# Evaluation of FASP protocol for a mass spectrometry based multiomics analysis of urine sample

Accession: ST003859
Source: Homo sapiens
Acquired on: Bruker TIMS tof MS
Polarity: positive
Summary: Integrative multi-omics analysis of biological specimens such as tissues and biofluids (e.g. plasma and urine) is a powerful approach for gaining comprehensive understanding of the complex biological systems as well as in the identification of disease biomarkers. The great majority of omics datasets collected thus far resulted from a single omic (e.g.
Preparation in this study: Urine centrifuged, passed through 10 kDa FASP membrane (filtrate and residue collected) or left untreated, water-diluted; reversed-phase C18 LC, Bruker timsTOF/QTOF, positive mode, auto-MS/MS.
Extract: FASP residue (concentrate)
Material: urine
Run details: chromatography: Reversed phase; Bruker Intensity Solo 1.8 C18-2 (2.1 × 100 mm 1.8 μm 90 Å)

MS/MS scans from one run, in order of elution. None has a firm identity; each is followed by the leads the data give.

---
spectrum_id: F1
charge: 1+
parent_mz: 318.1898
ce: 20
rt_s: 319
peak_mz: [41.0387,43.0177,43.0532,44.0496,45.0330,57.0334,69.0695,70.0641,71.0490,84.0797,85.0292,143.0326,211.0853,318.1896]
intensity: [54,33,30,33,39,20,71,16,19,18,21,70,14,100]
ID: Tentative composition C15H28NO6+. (p = 0.59).
Assigned peaks: 41.0387 C3H5+ | 43.0177 C2H3O+ | 43.0532 C3H7+ | 44.0496 C2H6N+ | 45.0330 C2H5O+ | 57.0334 C3H5O+ | 69.0695 C5H9+ | 70.0641 C4H8N+ | 71.0490 C4H7O+ | 84.0797 C5H10N+ | 143.0326 C6H7O4+ loss of C9H21NO2 | 318.1896 C15H28NO6+ (precursor)

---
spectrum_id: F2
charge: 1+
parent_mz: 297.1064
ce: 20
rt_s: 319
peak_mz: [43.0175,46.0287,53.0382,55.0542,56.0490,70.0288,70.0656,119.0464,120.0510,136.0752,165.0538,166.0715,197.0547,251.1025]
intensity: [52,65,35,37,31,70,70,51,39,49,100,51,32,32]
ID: [M+H]+ of C13H16N2O6; best candidate, uncertain: NC(CC(=O)NC(Cc1ccc(O)cc1)C(=O)O)C(=O)O. This scan alone may not settle the call. (p = 0.57).
Structure candidates for C13H16N2O6 [M+H]+, most likely first: NC(CC(=O)NC(Cc1ccc(O)cc1)C(=O)O)C(=O)O (57%) | Aspartyltyrosine, NC(CC(=O)O)C(=O)NC(Cc1ccc(O)cc1)C(=O)O (8%) | none of these (35%)
Assigned peaks: 43.0175 C2H3O+ | 46.0287 CH4NO+ | 53.0382 C4H5+ | 55.0542 C4H7+ | 56.0490 C3H6N+ | 70.0288 C3H4NO+ | 70.0656 C4H8N+ | 136.0752 C8H10NO+ loss of C5H7NO5 | 165.0538 C9H9O3+ loss of C4H8N2O3 | 197.0547 C8H9N2O4+ loss of C5H8O2 | 251.1025 C12H15N2O4+ loss of CH2O2

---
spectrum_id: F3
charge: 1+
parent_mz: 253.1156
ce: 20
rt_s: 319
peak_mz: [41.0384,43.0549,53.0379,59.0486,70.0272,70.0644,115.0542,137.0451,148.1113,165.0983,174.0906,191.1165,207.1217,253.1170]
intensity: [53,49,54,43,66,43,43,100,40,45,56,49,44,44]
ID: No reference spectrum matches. No formula scored well. By mass alone: 148.1113 C10H14N+, 70.0644 C4H8N+, 59.0486 C3H7O+, 53.0379 C4H5+, 41.0384 C3H5+.
